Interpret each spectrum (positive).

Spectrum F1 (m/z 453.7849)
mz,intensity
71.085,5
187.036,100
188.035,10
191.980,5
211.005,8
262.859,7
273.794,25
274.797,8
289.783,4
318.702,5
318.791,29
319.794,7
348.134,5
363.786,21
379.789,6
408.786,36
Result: Reads as inorganic or metal-containing ion.

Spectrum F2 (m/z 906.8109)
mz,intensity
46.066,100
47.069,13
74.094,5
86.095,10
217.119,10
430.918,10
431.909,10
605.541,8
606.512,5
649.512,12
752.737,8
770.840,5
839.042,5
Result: Small ions: 86.095 C5H12N+, 46.066 C2H8N+.

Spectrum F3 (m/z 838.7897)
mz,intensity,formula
64.978,5,
67.054,10,C5H7+
226.947,13,
362.928,6,
430.909,11,
498.907,5,
537.482,22,
551.500,26,C35H67O4+
552.498,5,C34H66NO4+
565.518,100,C36H69O4+
566.523,16,
566.889,11,
579.536,11,C37H71O4+
838.791,14,C52H104NO6+ precursor
Result: Best ion formula, uncertain: C52H104NO6+.

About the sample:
Source: Homo sapiens
Acquired on: 6545 Q-TOF LC/MS
Study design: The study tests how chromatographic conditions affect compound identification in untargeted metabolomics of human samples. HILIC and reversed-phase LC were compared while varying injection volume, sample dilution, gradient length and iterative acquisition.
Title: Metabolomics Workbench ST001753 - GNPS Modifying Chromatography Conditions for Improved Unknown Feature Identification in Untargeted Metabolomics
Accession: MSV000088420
